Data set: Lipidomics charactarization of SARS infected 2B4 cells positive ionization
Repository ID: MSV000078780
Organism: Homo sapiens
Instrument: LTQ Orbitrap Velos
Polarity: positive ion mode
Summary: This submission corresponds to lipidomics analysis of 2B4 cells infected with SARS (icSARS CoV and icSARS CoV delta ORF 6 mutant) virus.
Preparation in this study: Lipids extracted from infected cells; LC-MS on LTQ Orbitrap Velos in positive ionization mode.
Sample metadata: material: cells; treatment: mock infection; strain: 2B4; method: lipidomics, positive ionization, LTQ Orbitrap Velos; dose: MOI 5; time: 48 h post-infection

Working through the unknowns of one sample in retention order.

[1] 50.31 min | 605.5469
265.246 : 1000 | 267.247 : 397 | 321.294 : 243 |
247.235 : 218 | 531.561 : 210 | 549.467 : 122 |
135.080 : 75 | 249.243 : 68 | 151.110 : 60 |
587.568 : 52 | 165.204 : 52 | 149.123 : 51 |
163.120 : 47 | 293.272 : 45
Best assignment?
Best ion formula, uncertain: C39H73O4+.

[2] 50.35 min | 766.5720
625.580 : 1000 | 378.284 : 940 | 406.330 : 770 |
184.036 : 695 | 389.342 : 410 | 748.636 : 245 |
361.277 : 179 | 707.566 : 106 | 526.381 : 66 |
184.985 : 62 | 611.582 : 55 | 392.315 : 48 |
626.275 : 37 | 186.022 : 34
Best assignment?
Best ion formula, uncertain: C44H81NO7P+. A better scan would help confirm this. Estimated probability 0.70.
Assigned peaks: m/z 406.330 C25H44NO3+; m/z 392.315 C24H42NO3+; m/z 184.036 C4H11NO5P+

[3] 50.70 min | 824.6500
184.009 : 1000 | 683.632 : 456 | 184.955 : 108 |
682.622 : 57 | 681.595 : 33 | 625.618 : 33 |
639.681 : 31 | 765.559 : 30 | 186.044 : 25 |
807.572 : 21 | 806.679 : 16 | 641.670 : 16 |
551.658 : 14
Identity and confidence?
Best ion formula, uncertain: C48H91NO7P+. A better scan would help confirm this.

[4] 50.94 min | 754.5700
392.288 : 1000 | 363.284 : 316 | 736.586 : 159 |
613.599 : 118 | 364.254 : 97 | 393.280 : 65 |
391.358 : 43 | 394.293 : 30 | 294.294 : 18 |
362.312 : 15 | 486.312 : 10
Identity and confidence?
The ion is C43H81NO7P+.

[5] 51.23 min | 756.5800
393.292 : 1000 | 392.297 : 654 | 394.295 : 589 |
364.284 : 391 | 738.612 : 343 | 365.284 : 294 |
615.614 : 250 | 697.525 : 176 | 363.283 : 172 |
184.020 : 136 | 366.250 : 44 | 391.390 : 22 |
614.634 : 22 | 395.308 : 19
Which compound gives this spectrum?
Best ion formula, uncertain: C43H81NO7P+. What was isolated is the M+2 isotope of that ion.

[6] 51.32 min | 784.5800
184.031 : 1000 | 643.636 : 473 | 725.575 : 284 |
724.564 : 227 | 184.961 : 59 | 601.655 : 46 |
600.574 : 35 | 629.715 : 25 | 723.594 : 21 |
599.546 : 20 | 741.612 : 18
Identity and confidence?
Best ion formula, uncertain: C44H83NO8P+. A better scan would help confirm this. Estimated probability 0.78.

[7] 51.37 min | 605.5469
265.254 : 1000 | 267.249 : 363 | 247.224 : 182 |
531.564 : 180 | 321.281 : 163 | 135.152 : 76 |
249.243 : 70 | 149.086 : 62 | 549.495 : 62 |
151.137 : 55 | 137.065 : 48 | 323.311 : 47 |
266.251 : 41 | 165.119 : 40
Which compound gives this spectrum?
Best ion formula, uncertain: C39H73O4+.

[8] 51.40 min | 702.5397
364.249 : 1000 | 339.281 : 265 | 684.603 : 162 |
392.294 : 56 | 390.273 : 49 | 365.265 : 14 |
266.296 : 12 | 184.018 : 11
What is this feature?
The ion is C39H77NO7P+.

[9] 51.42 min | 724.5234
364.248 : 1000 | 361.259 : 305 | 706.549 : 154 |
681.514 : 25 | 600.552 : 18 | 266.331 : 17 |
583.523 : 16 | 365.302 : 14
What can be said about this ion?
The ion is C41H75NO7P+. Class: Glycerophospholipids. A better scan would help confirm this. Estimated probability 0.98.
Assigned peaks: m/z 364.248 C21H34NO4+; m/z 361.259 C22H35NO3+•

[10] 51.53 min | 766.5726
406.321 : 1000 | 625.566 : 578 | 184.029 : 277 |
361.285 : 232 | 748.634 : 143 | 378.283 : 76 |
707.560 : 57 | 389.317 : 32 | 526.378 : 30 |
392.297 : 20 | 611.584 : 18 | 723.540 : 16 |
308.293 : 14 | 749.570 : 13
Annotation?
Best ion formula, uncertain: C44H81NO7P+. A better scan would help confirm this. Estimated probability 0.76.
Assigned peaks: m/z 625.566 C39H78O3P+; m/z 361.285 C20H42O3P+

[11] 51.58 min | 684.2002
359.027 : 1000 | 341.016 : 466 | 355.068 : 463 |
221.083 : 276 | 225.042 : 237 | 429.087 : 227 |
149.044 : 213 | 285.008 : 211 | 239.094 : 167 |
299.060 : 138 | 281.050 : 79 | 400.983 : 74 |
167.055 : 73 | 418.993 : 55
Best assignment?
Reads as siloxane background ion. Estimated probability 0.95.

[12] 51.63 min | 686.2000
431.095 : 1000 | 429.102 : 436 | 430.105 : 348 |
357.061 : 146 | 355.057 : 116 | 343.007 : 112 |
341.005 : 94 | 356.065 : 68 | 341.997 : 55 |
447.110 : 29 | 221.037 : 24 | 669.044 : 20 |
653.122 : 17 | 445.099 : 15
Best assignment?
Reads as siloxane background ion. A better scan would help confirm this. Estimated probability 0.93.

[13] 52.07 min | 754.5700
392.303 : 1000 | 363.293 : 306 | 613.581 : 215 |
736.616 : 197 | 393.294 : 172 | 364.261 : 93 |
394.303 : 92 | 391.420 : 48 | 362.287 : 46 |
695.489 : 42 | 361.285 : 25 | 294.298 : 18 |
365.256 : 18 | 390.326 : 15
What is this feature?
Best ion formula, uncertain: C43H81NO7P+. Estimated probability 0.75.
Assigned peaks: m/z 364.261 C25H34NO+

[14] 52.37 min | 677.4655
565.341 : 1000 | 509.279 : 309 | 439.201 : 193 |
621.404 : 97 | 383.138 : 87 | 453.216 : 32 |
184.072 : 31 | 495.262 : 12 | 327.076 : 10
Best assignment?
Best ion formula, uncertain: C43H66O4P+. Estimated probability 0.52.
Assigned peaks: m/z 621.404 C39H58O4P+; m/z 565.341 C35H50O4P+; m/z 509.279 C31H42O4P+; m/z 439.201 C26H32O4P+; m/z 383.138 C22H24O4P+

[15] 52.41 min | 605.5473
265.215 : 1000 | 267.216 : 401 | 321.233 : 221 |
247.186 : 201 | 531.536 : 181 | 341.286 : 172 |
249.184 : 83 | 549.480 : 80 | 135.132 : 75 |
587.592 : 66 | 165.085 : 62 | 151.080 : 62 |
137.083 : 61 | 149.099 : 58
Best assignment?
The ion is C39H73O4+. A better scan would help confirm this.

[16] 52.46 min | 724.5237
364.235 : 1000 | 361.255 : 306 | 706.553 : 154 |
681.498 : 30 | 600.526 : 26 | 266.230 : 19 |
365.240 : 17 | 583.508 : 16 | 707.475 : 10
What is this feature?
Best ion formula, uncertain: C41H75NO7P+. Class: Glycerophospholipids. A better scan would help confirm this. Estimated probability 0.79.

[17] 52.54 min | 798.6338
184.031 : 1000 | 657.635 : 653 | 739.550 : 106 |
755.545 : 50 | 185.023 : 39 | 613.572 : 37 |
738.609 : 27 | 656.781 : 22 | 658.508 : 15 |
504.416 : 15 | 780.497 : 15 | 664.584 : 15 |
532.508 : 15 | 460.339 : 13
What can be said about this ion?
Best ion formula, uncertain: C46H89NO7P+.

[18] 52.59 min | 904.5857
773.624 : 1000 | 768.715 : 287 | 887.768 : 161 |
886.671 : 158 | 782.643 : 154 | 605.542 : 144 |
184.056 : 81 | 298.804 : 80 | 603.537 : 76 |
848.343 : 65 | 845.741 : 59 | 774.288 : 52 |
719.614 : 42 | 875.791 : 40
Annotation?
Best ion formula, uncertain: C47H87NO13P+. A better scan would help confirm this. Much of the strong signal is not assigned to this ion.

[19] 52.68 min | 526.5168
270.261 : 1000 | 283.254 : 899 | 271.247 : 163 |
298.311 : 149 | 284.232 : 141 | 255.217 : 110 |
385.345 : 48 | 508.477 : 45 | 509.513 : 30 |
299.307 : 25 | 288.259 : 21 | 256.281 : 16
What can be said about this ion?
The ion is C33H68NO3+. A better scan would help confirm this.

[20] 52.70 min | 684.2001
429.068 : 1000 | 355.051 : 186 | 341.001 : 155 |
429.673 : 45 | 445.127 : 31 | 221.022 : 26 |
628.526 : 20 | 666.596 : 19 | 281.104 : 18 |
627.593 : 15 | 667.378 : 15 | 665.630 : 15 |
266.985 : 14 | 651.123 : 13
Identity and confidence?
Reads as siloxane background ion. A better scan would help confirm this. Estimated probability 0.93.

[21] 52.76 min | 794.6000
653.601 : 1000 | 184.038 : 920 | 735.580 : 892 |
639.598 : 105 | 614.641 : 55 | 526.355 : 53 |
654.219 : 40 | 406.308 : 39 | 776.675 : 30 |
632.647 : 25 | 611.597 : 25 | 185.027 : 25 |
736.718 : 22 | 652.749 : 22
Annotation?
Best ion formula, uncertain: C46H85NO7P+. Class: Glycerophospholipids. Estimated probability 0.81.
Assigned peaks: m/z 184.038 C11H6NO2+

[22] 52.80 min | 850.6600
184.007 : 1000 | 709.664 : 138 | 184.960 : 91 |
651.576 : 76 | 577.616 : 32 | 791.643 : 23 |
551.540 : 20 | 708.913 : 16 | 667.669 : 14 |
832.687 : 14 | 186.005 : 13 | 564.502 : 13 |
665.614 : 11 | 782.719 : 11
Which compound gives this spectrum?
Tentatively the lipid PC 42:3 (C50H94NO8P, [M+H-H2O]+). A better scan would help confirm this. Estimated probability 0.66.

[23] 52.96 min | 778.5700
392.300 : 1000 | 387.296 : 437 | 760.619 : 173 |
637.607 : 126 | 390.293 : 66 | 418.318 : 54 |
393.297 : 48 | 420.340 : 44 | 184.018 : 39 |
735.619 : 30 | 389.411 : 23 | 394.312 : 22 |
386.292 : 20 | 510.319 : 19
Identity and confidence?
The ion is C45H81NO7P+. A better scan would help confirm this.

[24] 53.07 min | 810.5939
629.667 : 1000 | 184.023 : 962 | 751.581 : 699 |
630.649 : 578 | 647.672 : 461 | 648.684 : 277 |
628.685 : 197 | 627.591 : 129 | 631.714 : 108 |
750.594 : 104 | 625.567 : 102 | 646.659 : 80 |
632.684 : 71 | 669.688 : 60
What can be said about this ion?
Best ion formula, uncertain: C46H85NO8P+. A better scan would help confirm this.

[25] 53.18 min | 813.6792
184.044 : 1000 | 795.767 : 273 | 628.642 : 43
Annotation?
Best ion formula, uncertain: C47H94N2O6P+. A better scan would help confirm this. Estimated probability 0.86.

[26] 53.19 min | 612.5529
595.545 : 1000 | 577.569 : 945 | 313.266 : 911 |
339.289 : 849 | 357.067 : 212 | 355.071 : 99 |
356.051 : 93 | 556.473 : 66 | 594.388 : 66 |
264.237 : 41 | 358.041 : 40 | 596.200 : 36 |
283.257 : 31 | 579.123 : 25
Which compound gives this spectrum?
The ion is C37H74NO5+. Much of the strong signal is not assigned to this ion.

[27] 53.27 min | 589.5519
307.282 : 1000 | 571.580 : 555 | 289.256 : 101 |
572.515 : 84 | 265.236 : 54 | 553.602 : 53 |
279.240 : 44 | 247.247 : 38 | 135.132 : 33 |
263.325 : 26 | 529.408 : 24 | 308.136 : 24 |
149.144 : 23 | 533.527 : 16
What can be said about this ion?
The ion is C39H73O3+. A better scan would help confirm this. Much of the strong signal is not assigned to this ion.

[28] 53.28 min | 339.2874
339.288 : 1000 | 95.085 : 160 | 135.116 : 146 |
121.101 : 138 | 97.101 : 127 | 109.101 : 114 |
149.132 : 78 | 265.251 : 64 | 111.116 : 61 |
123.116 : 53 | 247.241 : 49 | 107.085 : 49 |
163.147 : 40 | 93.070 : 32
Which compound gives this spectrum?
Ion C21H39O3+, likely [M+H-H2O]+ of C21H40O4; structure open. Estimated probability 0.84.
Assigned peaks: m/z 339.288 C21H39O3+ precursor; m/z 265.251 C18H33O+; m/z 247.241 C18H31+; m/z 163.147 C12H19+; m/z 149.132 C11H17+; m/z 135.116 C10H15+; m/z 123.116 C9H15+; m/z 121.101 C9H13+; m/z 111.116 C8H15+; m/z 109.101 C8H13+; m/z 107.085 C8H11+; m/z 97.101 C7H13+; m/z 95.085 C7H11+; m/z 93.070 C7H9+

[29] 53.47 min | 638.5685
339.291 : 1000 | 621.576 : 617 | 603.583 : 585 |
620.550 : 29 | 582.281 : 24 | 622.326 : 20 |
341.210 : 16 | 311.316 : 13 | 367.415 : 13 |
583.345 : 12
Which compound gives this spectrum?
The ion is C39H76NO5+. Much of the strong signal is not assigned to this ion.
